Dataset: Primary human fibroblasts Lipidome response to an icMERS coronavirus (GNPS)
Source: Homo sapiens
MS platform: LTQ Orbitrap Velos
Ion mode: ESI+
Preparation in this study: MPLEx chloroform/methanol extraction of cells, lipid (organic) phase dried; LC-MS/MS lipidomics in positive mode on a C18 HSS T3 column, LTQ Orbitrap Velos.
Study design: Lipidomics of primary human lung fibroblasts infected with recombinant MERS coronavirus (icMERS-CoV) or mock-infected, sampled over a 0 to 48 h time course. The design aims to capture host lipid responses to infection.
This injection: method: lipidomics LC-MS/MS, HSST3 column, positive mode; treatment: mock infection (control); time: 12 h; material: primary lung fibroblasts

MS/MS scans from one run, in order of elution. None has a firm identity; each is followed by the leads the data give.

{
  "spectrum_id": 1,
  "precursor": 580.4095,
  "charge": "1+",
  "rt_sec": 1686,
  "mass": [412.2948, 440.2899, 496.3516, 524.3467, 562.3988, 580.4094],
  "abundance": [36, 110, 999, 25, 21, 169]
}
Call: Best ion formula, uncertain: C35H54N3O4+. Confidence 0.64.
Peaks: 580.4094 precursor | 496.3516 C30H46N3O3+ | 440.2899 C26H38N3O3+

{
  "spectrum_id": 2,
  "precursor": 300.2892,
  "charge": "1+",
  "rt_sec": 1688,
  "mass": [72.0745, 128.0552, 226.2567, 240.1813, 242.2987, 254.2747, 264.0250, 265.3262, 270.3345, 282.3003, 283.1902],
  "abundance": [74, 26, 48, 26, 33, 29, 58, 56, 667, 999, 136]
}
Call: The ion is C18H38NO2+.

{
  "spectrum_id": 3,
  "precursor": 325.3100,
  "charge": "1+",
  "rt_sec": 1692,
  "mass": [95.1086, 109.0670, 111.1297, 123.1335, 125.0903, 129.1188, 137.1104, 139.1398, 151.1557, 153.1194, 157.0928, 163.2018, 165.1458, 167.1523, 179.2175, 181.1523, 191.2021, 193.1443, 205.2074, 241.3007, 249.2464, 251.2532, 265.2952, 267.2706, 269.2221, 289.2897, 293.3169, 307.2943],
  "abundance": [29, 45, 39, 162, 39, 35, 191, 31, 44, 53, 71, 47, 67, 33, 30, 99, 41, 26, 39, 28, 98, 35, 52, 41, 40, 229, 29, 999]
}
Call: The ion is C21H41O2+. This scan alone may not settle the call. Some main peaks are unassigned, so the spectrum may be mixed.

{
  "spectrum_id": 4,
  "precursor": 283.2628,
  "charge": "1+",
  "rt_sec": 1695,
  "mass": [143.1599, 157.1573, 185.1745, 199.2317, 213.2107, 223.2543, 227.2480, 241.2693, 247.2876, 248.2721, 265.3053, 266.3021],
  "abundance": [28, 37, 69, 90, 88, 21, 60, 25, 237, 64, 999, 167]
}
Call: Best ion formula, uncertain: C18H35O2+. This scan alone may not settle the call. Some main peaks are unassigned, so the spectrum may be mixed.

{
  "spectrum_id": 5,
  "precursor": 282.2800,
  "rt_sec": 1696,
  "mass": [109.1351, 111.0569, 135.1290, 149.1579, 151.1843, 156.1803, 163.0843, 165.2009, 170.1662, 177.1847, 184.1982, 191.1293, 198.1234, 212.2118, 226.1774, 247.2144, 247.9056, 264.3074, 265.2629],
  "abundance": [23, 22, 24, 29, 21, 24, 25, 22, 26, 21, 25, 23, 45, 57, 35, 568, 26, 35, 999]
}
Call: The ion is C18H36NO+. This scan alone may not settle the call. Some main peaks are unassigned, so the spectrum may be mixed.

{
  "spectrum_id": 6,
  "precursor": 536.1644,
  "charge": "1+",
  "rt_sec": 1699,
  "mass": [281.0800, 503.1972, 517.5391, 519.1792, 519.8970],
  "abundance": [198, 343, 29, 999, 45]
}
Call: Reads as siloxane background ion. This scan alone may not settle the call. Confidence 0.93.

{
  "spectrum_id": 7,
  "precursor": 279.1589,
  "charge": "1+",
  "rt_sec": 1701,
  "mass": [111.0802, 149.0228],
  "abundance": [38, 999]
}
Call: Tentatively Dibutyl phthalate, CCCCOC(=O)c1ccccc1C(=O)OCCCC or a related isomer (C16H22O4, [M+H]+). Confidence 0.52.
Possible structures for C16H22O4 [M+H]+ (probability): Dibutyl phthalate, CCCCOC(=O)c1ccccc1C(=O)OCCCC, p=0.52 | Diisobutyl phthalate, CC(C)COC(=O)c1ccccc1C(=O)OCC(C)C, p=0.07 | MEHP, CCCCC(CC)COC(=O)c1ccccc1C(=O)O, p=0.05 | not listed, p=0.36
Peaks: 149.0228 C8H5O3+

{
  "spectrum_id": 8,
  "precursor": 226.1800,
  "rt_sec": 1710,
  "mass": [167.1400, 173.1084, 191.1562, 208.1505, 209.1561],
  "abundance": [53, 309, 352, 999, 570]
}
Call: The ion is C13H24NO2+. This scan alone may not settle the call. Some main peaks are unassigned, so the spectrum may be mixed.

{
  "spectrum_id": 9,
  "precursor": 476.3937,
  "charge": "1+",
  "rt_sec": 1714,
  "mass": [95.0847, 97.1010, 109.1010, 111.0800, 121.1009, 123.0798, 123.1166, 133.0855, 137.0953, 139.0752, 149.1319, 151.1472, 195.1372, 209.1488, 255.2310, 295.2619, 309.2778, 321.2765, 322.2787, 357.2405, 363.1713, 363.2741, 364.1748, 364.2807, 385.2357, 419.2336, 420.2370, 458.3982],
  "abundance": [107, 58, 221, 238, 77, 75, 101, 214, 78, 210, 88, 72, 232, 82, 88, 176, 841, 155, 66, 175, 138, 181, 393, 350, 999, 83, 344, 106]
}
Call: C26H54NO6+; most likely C26H50O6 as [M+NH4]+. No structure assigned.

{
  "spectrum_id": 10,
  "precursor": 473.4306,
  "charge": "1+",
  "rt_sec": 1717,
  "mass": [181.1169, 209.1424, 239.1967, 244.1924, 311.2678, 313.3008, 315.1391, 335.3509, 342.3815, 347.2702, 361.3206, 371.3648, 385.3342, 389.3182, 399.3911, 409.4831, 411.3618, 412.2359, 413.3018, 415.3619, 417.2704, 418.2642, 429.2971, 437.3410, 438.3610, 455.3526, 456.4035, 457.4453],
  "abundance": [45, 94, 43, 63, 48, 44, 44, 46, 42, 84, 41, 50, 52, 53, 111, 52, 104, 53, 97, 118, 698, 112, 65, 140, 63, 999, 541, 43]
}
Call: Best ion formula, uncertain: C27H57N2O4+.

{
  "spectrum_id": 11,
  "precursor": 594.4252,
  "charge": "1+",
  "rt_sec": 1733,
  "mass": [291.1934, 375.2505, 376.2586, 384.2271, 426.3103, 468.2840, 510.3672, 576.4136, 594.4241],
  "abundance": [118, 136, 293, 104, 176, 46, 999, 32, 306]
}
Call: Formula candidates: C34H61NO5P+ (score 0.41, explains 100%).

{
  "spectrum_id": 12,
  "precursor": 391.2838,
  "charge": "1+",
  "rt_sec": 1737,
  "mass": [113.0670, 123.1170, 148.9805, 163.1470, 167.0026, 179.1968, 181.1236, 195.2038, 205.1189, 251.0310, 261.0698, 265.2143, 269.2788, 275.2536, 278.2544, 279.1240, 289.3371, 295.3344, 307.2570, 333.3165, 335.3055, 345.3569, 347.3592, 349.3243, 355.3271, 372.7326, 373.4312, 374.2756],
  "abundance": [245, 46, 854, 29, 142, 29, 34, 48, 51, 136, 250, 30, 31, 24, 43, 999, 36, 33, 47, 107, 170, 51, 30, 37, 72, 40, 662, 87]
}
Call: Best ion formula, uncertain: C24H39O4+. This scan alone may not settle the call. Some main peaks are unassigned, so the spectrum may be mixed.

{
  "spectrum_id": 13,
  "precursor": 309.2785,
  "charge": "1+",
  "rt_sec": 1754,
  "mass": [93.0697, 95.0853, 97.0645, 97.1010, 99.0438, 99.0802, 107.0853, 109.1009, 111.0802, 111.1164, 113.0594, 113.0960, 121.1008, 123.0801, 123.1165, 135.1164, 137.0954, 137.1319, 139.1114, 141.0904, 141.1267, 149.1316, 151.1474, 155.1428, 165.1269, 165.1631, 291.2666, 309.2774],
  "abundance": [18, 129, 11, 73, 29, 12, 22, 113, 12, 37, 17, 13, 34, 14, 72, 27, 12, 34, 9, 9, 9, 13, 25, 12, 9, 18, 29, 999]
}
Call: The ion is C20H37O2+. Confidence 1.00.
Peaks: 309.2774 precursor | 291.2666 C20H35O+ | 165.1631 C12H21+ | 165.1269 C11H17O+ | 155.1428 C10H19O+ | 151.1474 C11H19+ | 149.1316 C11H17+ | 141.1267 C9H17O+ | 141.0904 C8H13O2+ | 139.1114 C9H15O+ | 137.1319 C10H17+ | 137.0954 C9H13O+ | 135.1164 C10H15+ | 123.1165 C9H15+ | 123.0801 C8H11O+ | 121.1008 C9H13+ | 113.0960 C7H13O+ | 113.0594 C6H9O2+ | 111.1164 C8H15+ | 111.0802 C7H11O+ | 109.1009 C8H13+ | 107.0853 C8H11+ | 99.0802 C6H11O+ | 99.0438 C5H7O2+ | 97.1010 C7H13+ | 97.0645 C6H9O+ | 95.0853 C7H11+ | 93.0697 C7H9+

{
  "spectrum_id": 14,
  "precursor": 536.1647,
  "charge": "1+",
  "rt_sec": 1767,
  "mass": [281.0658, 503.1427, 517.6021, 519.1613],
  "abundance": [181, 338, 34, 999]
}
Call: Reads as siloxane background ion. This scan alone may not settle the call. Confidence 0.93.

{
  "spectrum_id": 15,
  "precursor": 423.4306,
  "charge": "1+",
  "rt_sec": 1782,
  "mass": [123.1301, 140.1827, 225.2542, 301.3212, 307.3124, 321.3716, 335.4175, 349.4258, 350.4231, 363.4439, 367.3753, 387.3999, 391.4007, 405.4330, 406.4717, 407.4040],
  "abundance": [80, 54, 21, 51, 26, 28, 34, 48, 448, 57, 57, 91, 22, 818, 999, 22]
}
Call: The ion is C27H55N2O+. This scan alone may not settle the call. Some main peaks are unassigned, so the spectrum may be mixed.
